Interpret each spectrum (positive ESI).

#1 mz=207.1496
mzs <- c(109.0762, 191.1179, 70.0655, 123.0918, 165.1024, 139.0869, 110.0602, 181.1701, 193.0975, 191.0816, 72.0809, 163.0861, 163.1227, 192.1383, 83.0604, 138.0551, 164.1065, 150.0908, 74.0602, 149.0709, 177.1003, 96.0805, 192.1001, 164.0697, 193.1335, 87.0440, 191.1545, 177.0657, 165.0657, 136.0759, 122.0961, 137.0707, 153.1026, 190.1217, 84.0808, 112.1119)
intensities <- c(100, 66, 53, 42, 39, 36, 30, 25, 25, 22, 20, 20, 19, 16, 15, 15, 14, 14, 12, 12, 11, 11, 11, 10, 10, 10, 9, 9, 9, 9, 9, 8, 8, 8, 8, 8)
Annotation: Likely formula C12H18N2O ([M+H]+, ion C12H19N2O+). This scan alone may not settle the call. Retention time: 1.1 min.
Annotated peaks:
- 193.1335: C11H17N2O+ (CH2 lost)
- 191.1179: C11H15N2O+ (CH4 lost)
- 165.1024: C9H13N2O+ (C3H6 lost)
- 164.1065: C10H14NO+ (C2H5N lost)
- 163.1227: C10H15N2+ (C2H4O lost)
- 163.0861: C9H11N2O+ (C3H8 lost)
- 153.1026: C8H13N2O+ (C4H6 lost)
- 150.0908: C9H12NO+ (C3H7N lost)
- 149.0709: C8H9N2O+ (C4H10 lost)
- 139.0869: C7H11N2O+ (C5H8 lost)
- 137.0707: C7H9N2O+ (C5H10 lost)
- 136.0759: C8H10NO+ (C4H9N lost)
- 123.0918: C7H11N2+ (C5H8O lost)
- 122.0961: C8H12N+ (C4H7NO lost)
- 112.1119: C7H14N+ (C5H5NO lost)
- 110.0602: C6H8NO+ (C6H11N lost)
- 109.0762: C6H9N2+ (C6H10O lost)
- 96.0805: C6H10N+ (C6H9NO lost)
- 84.0808: C5H10N+ (C7H9NO lost)
- 83.0604: C4H7N2+ (C8H12O lost)
- 74.0602: C3H8NO+ (C9H11N lost)
- 72.0809: C4H10N+ (C8H9NO lost)
- 70.0655: C4H8N+ (C8H11NO lost)

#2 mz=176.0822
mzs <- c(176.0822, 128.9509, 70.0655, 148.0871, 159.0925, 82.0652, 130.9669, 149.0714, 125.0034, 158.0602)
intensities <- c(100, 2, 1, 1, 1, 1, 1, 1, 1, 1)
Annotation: Tentative composition C9H10N3O+. This scan alone may not settle the call. Retention time: 1.1 min.

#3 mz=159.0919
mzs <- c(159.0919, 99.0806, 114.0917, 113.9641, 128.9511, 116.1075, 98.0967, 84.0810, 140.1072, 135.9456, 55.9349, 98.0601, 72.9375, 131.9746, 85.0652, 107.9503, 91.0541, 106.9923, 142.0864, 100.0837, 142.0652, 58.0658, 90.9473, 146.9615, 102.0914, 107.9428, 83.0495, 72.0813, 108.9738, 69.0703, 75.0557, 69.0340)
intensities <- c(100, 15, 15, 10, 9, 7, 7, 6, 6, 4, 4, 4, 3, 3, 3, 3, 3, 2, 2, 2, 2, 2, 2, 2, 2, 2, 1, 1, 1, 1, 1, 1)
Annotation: Tentative composition C10H11N2+. This scan alone may not settle the call. Retention time: 1.0 min.

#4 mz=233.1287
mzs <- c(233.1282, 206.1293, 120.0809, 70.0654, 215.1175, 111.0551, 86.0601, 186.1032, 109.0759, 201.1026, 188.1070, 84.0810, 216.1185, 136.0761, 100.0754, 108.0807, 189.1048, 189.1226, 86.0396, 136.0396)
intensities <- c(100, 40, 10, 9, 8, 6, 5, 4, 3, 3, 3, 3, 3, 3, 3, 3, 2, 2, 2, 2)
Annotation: Tentative composition C13H17N2O2+. Retention time: 1.0 min.

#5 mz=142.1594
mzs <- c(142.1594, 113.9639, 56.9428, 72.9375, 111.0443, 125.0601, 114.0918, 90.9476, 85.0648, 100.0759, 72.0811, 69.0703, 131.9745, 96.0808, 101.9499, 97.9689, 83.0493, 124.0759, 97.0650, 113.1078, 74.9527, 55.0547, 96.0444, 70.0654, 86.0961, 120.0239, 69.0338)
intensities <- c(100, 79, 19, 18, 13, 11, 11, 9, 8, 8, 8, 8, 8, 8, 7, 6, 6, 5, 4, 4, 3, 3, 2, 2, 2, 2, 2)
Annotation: Tentative composition C9H20N+. The call may need more than this one scan. Some main peaks are unassigned, so the spectrum may be mixed. Retention time: 1.0 min.

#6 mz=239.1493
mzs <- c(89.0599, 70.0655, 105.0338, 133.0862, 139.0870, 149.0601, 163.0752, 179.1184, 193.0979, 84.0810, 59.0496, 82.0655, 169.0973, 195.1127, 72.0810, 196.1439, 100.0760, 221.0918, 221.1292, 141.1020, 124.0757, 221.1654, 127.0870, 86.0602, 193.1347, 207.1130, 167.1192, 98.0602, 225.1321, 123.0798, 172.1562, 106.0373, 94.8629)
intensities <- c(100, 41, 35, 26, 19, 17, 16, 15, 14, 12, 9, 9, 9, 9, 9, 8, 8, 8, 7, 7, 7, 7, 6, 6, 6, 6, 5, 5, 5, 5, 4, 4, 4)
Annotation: Low-mass fragments fit 169.0973 C8H13N2O2+, 141.1020 C7H13N2O+, 139.0870 C7H11N2O+, 133.0862 C6H13O3+, 127.0870 C6H11N2O+, 124.0757 C7H10NO+, 100.0760 C5H10NO+, 98.0602 C5H8NO+, 89.0599 C4H9O2+, 86.0602 C4H8NO+, 84.0810 C5H10N+, 82.0655 C5H8N+, 72.0810 C4H10N+, 70.0655 C4H8N+, 59.0496 C3H7O+. Often a marker: 133.0862 (polyethylene glycol unit), 89.0599 (polyethylene glycol unit), 70.0655 (proline immonium); isomers are possible. Retention time: 1.0 min.

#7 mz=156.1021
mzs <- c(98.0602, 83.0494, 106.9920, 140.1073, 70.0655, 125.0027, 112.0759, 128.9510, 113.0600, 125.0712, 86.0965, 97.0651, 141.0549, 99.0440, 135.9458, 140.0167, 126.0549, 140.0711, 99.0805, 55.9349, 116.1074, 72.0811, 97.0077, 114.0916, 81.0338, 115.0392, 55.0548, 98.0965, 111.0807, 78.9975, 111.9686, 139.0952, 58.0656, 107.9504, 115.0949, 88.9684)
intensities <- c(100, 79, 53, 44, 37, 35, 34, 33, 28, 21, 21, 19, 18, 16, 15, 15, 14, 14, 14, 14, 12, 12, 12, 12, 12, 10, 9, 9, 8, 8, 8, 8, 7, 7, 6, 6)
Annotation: Likely formula C8H13NO2 ([M+H]+, ion C8H14NO2+). Retention time: 1.1 min.
Annotated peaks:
- 140.0711: C7H10NO2+ (CH4 lost)
- 126.0549: C6H8NO2+ (C2H6 lost)
- 114.0916: C6H12NO+ (C2H2O lost)
- 113.0600: C6H9O2+ (C2H5N lost)
- 112.0759: C6H10NO+ (C2H4O lost)
- 111.0807: C7H11O+ (CH3NO lost)
- 99.0805: C6H11O+ (C2H3NO lost)
- 99.0440: C5H7O2+ (C3H7N lost)
- 98.0965: C6H12N+ (C2H2O2 lost)
- 98.0602: C5H8NO+ (C3H6O lost)
- 97.0651: C6H9O+ (C2H5NO lost)
- 86.0965: C5H12N+ (C3H2O2 lost)
- 83.0494: C5H7O+ (C3H7NO lost)
- 81.0338: C5H5O+ (C3H9NO lost)
- 72.0811: C4H10N+ (C4H4O2 lost)
- 70.0655: C4H8N+ (C4H6O2 lost)
- 58.0656: C3H8N+ (C5H6O2 lost)
- 55.0548: C4H7+ (C4H7NO2 lost)

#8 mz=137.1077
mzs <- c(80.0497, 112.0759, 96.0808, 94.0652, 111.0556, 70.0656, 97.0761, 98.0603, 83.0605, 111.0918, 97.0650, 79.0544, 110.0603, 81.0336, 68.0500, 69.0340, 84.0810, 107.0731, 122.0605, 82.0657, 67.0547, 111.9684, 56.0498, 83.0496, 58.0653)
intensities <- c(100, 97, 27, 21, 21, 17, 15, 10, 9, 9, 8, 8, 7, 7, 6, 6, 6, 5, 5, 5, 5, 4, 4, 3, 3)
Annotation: Tentative composition C8H13N2+. Retention time: 1.0 min.
Annotated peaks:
- 111.0918: C6H11N2+ (C2H2 lost)
- 97.0761: C5H9N2+ (C3H4 lost)
- 96.0808: C6H10N+ (C2H3N lost)
- 94.0652: C6H8N+ (C2H5N lost)
- 84.0810: C5H10N+ (C3H3N lost)
- 83.0605: C4H7N2+ (C4H6 lost)
- 82.0657: C5H8N+ (C3H5N lost)
- 80.0497: C5H6N+ (C3H7N lost)
- 79.0544: C6H7+ (C2H6N2 lost)
- 70.0656: C4H8N+ (C4H5N lost)
- 68.0500: C4H6N+ (C4H7N lost)
- 67.0547: C5H7+ (C3H6N2 lost)

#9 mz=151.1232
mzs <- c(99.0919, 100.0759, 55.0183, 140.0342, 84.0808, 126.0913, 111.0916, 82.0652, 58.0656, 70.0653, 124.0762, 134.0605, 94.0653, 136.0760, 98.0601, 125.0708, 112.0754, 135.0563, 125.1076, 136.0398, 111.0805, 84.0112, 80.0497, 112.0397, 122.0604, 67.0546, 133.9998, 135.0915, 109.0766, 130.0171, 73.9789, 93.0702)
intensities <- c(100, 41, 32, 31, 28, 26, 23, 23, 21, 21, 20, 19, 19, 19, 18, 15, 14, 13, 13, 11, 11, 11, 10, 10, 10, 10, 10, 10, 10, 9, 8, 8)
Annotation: Ion formula C9H15N2+; adduct and structure open. Some main peaks are unassigned, so the spectrum may be mixed. Retention time: 1.0 min.

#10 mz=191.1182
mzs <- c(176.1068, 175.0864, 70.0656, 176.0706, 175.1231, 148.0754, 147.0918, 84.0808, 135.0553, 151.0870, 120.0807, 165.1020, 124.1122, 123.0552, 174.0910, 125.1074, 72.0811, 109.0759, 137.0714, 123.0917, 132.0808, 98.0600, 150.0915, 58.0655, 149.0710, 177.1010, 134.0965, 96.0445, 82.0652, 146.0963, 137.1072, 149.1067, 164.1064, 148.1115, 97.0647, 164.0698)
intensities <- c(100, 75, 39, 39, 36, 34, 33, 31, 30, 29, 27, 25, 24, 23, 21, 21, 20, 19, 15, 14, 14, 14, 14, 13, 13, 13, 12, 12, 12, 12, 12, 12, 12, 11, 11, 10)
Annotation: Tentative composition C11H15N2O+. Retention time: 1.0 min.
Annotated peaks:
- 175.0864: C10H11N2O+ (CH4 lost)
- 174.0910: C11H12NO+ (NH3 lost)
- 165.1020: C9H13N2O+ (C2H2 lost)
- 164.1064: C10H14NO+ (HCN lost)
- 151.0870: C8H11N2O+ (C3H4 lost)
- 150.0915: C9H12NO+ (C2H3N lost)
- 149.1067: C9H13N2+ (C2H2O lost)
- 149.0710: C8H9N2O+ (C3H6 lost)
- 148.1115: C10H14N+ (HNCO lost)
- 148.0754: C9H10NO+ (C2H5N lost)
- 147.0918: C9H11N2+ (C2H4O lost)
- 146.0963: C10H12N+ (CH3NO lost)
- 137.1072: C8H13N2+ (C3H2O lost)
- 137.0714: C7H9N2O+ (C4H6 lost)
- 135.0553: C7H7N2O+ (C4H8 lost)
- 134.0965: C9H12N+ (C2H3NO lost)
- 132.0808: C9H10N+ (C2H5NO lost)
- 125.1074: C7H13N2+ (C4H2O lost)
- 124.1122: C8H14N+ (C3HNO lost)
- 123.0917: C7H11N2+ (C4H4O lost)
- 123.0552: C6H7N2O+ (C5H8 lost)
- 120.0807: C8H10N+ (C3H5NO lost)
- 109.0759: C6H9N2+ (C5H6O lost)
- 98.0600: C5H8NO+ (C6H7N lost)
- 97.0647: C6H9O+ (C5H6N2 lost)
- 96.0445: C5H6NO+ (C6H9N lost)
- 84.0808: C5H10N+ (C6H5NO lost)
- 82.0652: C5H8N+ (C6H7NO lost)
- 72.0811: C4H10N+ (C7H5NO lost)
- 70.0656: C4H8N+ (C7H7NO lost)
- 58.0655: C3H8N+ (C8H7NO lost)

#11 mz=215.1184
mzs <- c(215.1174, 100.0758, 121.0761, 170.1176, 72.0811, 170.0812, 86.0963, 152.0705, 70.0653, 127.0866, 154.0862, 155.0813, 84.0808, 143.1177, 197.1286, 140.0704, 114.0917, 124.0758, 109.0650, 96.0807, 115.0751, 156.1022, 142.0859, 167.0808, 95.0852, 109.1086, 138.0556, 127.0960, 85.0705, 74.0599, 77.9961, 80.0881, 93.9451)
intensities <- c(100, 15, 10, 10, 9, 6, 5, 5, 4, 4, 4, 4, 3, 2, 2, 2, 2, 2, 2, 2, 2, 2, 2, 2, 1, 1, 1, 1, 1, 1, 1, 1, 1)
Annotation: Tentative composition C13H15N2O+. Retention time: 1.1 min.
Annotated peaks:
- 215.1174: C13H15N2O+ (precursor)
- 127.0866: C6H11N2O+ (C7H4 lost)
- 124.0758: C7H10NO+ (C6H5N lost)
- 121.0761: C7H9N2+ (C6H6O lost)
- 109.0650: C7H9O+ (C6H6N2 lost)
- 100.0758: C5H10NO+ (C8H5N lost)
- 96.0807: C6H10N+ (C7H5NO lost)
- 95.0852: C7H11+ (C6H4N2O lost)
- 84.0808: C5H10N+ (C8H5NO lost)
- 74.0599: C3H8NO+ (C10H7N lost)
- 72.0811: C4H10N+ (C9H5NO lost)
- 70.0653: C4H8N+ (C9H7NO lost)

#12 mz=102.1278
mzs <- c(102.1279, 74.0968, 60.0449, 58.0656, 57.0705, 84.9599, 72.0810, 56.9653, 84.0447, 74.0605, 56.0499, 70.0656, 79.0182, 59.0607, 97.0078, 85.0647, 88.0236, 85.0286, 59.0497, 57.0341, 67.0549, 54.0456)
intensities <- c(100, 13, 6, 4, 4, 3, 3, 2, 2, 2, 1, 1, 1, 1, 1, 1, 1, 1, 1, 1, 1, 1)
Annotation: [M+H]+ of C6H15N, probably Triethylamine, CCN(CC)CC. Class: Organonitrogen compounds. Retention time: 1.1 min.
Structure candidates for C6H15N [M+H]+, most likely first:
- Triethylamine, CCN(CC)CC 73%
- none of these 27%
Annotated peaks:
- 102.1279: C6H16N+ (precursor)
- 74.0968: C4H12N+ (C2H4 lost)
- 72.0810: C4H10N+ (C2H6 lost)
- 58.0656: C3H8N+ (C3H8 lost)
- 57.0705: C4H9+ (C2H7N lost)

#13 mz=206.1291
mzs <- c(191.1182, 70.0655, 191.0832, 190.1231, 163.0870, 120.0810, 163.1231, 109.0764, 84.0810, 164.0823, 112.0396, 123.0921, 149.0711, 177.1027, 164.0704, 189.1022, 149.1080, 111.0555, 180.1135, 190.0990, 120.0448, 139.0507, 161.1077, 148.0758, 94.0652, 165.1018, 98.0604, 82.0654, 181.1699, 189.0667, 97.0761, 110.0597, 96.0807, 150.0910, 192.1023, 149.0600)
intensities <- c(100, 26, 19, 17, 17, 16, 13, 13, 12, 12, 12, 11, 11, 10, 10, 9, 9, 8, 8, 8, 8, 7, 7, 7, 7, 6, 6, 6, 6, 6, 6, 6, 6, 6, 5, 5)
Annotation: Tentative composition C11H16N3O+. This scan alone may not settle the call. Retention time: 1.0 min.

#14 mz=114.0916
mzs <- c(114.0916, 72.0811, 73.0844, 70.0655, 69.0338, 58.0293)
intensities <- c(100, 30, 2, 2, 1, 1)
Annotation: Likely formula C6H11NO ([M+H]+, ion C6H12NO+). Retention time: 1.0 min.
Annotated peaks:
- 114.0916: C6H12NO+ (precursor)
- 72.0811: C4H10N+ (C2H2O lost)
- 70.0655: C4H8N+ (C2H4O lost)
- 69.0338: C4H5O+ (C2H7N lost)
- 58.0293: C2H4NO+ (C4H8 lost)

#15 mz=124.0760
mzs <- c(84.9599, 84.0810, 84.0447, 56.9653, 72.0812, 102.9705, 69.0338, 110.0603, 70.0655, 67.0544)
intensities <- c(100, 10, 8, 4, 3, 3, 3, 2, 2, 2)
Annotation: Tentative composition C7H10NO+. This scan alone may not settle the call. Some main peaks are unassigned, so the spectrum may be mixed. Retention time: 1.0 min.

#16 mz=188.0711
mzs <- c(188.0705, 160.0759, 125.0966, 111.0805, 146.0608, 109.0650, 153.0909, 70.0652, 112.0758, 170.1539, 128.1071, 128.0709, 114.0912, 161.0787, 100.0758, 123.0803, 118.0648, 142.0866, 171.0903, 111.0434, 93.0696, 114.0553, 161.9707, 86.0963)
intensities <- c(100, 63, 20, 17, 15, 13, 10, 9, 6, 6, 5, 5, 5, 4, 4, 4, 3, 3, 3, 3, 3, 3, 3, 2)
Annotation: Tentative composition C11H10NO2+. Retention time: 1.0 min.
Annotated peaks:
- 188.0705: C11H10NO2+ (precursor)
- 160.0759: C10H10NO+ (CO lost)
- 146.0608: C9H8NO+ (C2H2O lost)
- 118.0648: C8H8N+ (C3H2O2 lost)
- 111.0434: C6H7O2+ (C5H3N lost)

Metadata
Species: Homo sapiens
Instrument: Q Exactive
Study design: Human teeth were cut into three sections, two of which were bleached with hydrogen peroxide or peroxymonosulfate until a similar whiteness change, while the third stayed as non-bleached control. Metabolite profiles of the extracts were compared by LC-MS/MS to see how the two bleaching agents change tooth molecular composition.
Material: tooth crown (enamel and dentin)
Method: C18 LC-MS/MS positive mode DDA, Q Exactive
Treatment: hydrogen peroxide bleaching
Project: phase 3 300 human teeth samples
Keywords: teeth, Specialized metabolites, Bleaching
